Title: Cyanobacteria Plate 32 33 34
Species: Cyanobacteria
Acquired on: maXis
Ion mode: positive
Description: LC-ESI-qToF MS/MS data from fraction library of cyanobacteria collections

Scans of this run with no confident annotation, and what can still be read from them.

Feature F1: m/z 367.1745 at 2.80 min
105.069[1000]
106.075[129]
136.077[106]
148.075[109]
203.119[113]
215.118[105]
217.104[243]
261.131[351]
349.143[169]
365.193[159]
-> By mass alone: 105.069 C8H9+. No confident formula. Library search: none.

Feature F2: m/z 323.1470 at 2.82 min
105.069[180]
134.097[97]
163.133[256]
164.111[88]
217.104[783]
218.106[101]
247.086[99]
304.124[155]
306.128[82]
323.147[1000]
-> By mass alone: 163.133 C8H19O3+, 134.097 C9H12N+, 105.069 C8H9+. No confident formula. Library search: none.

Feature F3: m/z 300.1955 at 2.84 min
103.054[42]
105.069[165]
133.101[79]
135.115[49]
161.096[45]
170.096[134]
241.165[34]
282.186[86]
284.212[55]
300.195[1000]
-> Ion C19H26NO2+, likely [M+H]+ of C19H25NO2; structure open. (p = 0.85).
Possible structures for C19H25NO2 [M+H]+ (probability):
nylidrin, CC(CCc1ccccc1)NC(C)C(O)c1ccc(O)cc1, p=0.06
CC12COC3(C(=O)NCCc4ccccc4)CC1CCC32C, p=0.03
1,3-bis(2,6-dimethylphenoxy)propan-2-amine, Cc1cccc(C)c1OCC(N)COc1c(C)cccc1C, p=0.03
something else, p=0.88
Peaks:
103.054 C8H7+
105.069 C8H9+
133.101 C10H13+
161.096 C11H13O+
170.096 C12H12N+
282.186 C19H24NO+ loss of H2O
300.195 precursor

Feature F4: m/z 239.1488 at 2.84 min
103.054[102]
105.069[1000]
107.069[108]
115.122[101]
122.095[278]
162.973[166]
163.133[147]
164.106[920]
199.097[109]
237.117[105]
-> By mass alone: 163.133 C8H19O3+, 115.122 C6H15N2+. No confident formula. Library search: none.

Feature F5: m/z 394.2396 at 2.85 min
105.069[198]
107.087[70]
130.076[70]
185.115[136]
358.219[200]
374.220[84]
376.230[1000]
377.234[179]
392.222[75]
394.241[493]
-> Best ion formula, uncertain: C22H36NO3S+. This scan alone may not settle the call. (p = 0.79).
Peaks:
105.069 C8H9+
358.219 C22H32NOS+ loss of 2 H2O
376.230 C22H34NO2S+ loss of H2O
394.241 precursor

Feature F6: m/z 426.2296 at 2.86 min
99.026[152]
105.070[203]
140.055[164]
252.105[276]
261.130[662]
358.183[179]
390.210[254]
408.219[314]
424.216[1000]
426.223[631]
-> Best ion formula, uncertain: C22H36NO5S+. This scan alone may not settle the call. (p = 0.69).
Peaks:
99.026 C5H7S+
105.070 C8H9+
140.055 C3H10NO5+
252.105 C13H18NO2S+
261.130 C16H21OS+
358.183 C21H28NO2S+ loss of CH8O3
390.210 C22H32NO3S+ loss of 2 H2O
408.219 C22H34NO4S+ loss of H2O

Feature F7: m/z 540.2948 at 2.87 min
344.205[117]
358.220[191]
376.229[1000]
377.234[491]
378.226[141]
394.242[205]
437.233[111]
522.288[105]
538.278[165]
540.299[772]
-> No confident formula. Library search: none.

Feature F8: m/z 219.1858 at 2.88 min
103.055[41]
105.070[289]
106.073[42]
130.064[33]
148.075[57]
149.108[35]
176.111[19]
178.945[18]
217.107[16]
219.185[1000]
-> Best ion formula, uncertain: C14H23N2+. This spectrum alone may not be enough to confirm it. (p = 0.84).
Peaks:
103.055 C8H7+
105.070 C8H9+
149.108 C9H13N2+ loss of C5H10
219.185 precursor

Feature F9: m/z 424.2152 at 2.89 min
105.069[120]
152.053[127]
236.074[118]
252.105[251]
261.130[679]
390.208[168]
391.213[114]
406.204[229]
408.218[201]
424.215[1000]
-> Neutral losses: H2O to 406.204. By mass alone: 105.069 C8H9+. No confident formula. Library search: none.

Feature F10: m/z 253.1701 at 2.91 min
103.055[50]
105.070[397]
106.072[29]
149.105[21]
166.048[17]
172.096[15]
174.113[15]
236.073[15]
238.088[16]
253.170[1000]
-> Ion C17H21N2+, likely [M+H]+ of C17H20N2; structure open. This scan alone may not settle the call. (p = 0.84).
Peaks:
103.055 C8H7+
105.070 C8H9+
253.170 precursor

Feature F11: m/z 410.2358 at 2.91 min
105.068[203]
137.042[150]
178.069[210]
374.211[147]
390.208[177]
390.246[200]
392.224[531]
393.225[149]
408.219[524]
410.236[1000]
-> Best ion formula, uncertain: C22H36NO4S+.

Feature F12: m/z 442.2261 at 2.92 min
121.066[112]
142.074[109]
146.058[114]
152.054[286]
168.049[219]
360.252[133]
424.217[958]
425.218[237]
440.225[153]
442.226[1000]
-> Neutral losses: H2O to 424.217. By mass alone: 121.066 C8H9O+. No confident formula. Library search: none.

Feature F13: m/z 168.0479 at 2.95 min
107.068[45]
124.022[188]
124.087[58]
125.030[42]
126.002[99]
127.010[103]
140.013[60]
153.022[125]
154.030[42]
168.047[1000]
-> Best ion formula, uncertain: C8H10NOS+. This scan alone may not settle the call.

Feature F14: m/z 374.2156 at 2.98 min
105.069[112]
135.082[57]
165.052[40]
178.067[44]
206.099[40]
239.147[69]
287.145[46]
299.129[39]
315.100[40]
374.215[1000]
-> No confident formula. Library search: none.

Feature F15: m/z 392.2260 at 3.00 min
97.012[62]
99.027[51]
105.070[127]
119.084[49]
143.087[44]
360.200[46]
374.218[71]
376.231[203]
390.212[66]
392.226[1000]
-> Best ion formula, uncertain: C22H34NO3S+.
